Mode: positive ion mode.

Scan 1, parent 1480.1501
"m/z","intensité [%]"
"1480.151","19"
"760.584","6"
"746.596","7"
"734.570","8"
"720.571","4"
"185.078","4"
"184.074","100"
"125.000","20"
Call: A weak lead: SM 36:2;O2, C41H81N2O6P, [2M+Na]+. This ion alone may not settle the call. tR 4.2 min.

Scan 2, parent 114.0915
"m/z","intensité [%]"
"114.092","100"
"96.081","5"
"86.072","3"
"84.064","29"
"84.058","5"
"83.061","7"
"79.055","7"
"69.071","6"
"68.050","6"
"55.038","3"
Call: Ion formula C6H12NO+; adduct and structure open. tR 4.2 min.

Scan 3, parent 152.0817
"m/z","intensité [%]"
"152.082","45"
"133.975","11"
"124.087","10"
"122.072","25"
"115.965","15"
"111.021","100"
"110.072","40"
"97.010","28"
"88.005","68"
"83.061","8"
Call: Best ion formula, uncertain: C7H10N3O+. This scan alone may not settle the call. tR 4.3 min.

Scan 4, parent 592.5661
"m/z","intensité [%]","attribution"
"574.556","13",""
"280.264","9","C18H34NO+"
"264.269","6","C18H34N+"
"262.281","7",""
"262.253","100","C18H32N+"
"250.254","9","C17H32N+"
"82.066","16","C5H8N+"
"81.071","5","C6H9+"
"67.055","7","C5H7+"
"56.050","6","C3H6N+"
Call: A weak lead: Cer 38:2;O2, C38H73NO3, [M+H]+. tR 4.4 min.

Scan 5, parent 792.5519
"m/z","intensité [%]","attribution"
"651.536","74",""
"184.074","100","C5H15NO4P+"
"125.000","19","C2H6O4P+"
"95.086","15","C7H11+"
"91.055","23","C7H7+"
"86.097","35","C5H12N+"
"81.071","16","C6H9+"
"79.055","15","C6H7+"
"67.055","20","C5H7+"
"57.071","17","C4H9+"
Call: Best ion formula, uncertain: C45H79NO8P+. Class: Glycerophospholipids. tR 4.4 min.

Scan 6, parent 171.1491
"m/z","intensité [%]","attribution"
"171.150","100","C9H19N2O+ precursor"
"130.050","9",""
"94.061","4",""
"93.058","6",""
"89.072","82","C3H9N2O+ (C6H10 lost)"
"84.045","8","C4H6NO+ (C5H13N lost)"
"83.086","18","C6H11+ (C3H8N2O lost)"
"72.045","86","C3H6NO+ (C6H13N lost)"
"69.071","7","C5H9+"
"55.055","13","C4H7+"
Call: C9H19N2O+; most likely C9H18N2O as [M+H]+. No structure assigned. tR 4.5 min.
Chance of each structure for C9H18N2O [M+H]+: 3-Cyclohexyl-1,1-dimethylurea, CN(C)C(=O)NC1CCCCC1: 0.27 | not listed: 0.73

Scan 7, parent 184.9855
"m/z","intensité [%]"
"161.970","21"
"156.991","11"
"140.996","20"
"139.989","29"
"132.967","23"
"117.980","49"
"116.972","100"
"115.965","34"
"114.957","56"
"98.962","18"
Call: Likely inorganic or metal-containing ion. tR 4.5 min.

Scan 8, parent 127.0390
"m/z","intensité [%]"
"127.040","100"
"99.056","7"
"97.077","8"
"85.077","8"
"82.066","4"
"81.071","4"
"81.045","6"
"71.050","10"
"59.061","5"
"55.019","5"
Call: Ion formula C6H7O3+; adduct and structure open. This scan alone may not settle the call. tR 4.6 min.

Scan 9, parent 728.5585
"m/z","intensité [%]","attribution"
"365.305","29","C23H41O3+"
"339.290","100",""
"337.274","69","C21H37O3+"
"146.982","56",""
"95.086","41","C7H11+"
"86.097","47","C5H12N+"
"81.071","53","C6H9+"
"69.071","41","C5H9+"
"67.055","43","C5H7+"
"57.071","34","C4H9+"
Call: Ion formula C41H79NO7P+; adduct and structure open. Class: Glycerophospholipids. tR 4.6 min.

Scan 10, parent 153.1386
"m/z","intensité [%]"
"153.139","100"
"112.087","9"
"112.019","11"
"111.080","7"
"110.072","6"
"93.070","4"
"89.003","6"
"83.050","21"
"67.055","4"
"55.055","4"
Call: Best ion formula, uncertain: C9H17N2+. This scan alone may not settle the call. tR 4.7 min.

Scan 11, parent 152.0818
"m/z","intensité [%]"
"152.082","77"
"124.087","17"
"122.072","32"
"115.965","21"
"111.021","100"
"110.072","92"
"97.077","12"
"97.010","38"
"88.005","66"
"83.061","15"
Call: Ion formula C7H10N3O+; adduct and structure open. This scan alone may not settle the call. tR 4.7 min.

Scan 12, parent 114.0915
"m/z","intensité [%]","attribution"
"114.092","100","C6H12NO+ precursor"
"97.065","3","C6H9O+ (NH3 lost)"
"96.082","7","C6H10N+ (H2O lost)"
"86.072","3",""
"84.065","18",""
"84.058","3",""
"83.061","6",""
"79.055","8","C6H7+ (H2O + NH3 lost)"
"69.071","7","C5H9+ (CH3NO lost)"
"68.050","3","C4H6N+ (C2H6O lost)"
Call: Ion formula C6H12NO+; adduct and structure open. tR 4.7 min.

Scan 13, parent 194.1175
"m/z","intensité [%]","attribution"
"194.118","100","C11H16NO2+ precursor"
"176.070","5",""
"170.988","3",""
"167.027","3",""
"136.087","6",""
"135.045","66","C8H7O2+ (C3H9N lost)"
"111.093","5",""
"110.072","5",""
"107.050","15","C7H7O+ (C4H9NO lost)"
"58.066","23","C3H8N+"
Call: C11H16NO2+; most likely C11H16NO2 as [M]+. No structure assigned. tR 4.8 min.
Chance of each structure for C11H16NO2 [M]+: (4-carboxyphenyl)methyl-trimethylazanium, C[N+](C)(C)Cc1ccc(C(=O)O)cc1: 0.57 | (3-carboxyphenyl)methyl-trimethylazanium, C[N+](C)(C)Cc1cccc(C(=O)O)c1: 0.06 | not listed: 0.37

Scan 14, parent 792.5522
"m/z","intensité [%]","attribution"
"651.536","78",""
"184.074","100","C5H15NO4P+"
"125.000","19","C2H6O4P+"
"95.086","16","C7H11+"
"91.055","29","C7H7+"
"86.097","38","C5H12N+"
"81.071","16","C6H9+"
"79.055","16","C6H7+"
"67.055","23","C5H7+"
"57.071","19","C4H9+"
Call: Best ion formula, uncertain: C45H79NO8P+. Class: Glycerophospholipids. tR 5.0 min.

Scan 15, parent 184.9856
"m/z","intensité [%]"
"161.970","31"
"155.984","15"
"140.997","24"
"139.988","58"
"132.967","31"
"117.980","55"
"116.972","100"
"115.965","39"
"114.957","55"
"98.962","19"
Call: Likely inorganic or metal-containing ion. tR 5.0 min.

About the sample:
Organism or sample type: Mus musculus
Mass spectrometer: Q Exactive Plus
Health: influenza
Extract: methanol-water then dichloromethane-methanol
Treatment: influenza A virus infection
Method: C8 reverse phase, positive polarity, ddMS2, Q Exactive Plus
Material: lung tissue
Latitude and longitude as deposited: 35.19 N, 97.44 W
Dataset: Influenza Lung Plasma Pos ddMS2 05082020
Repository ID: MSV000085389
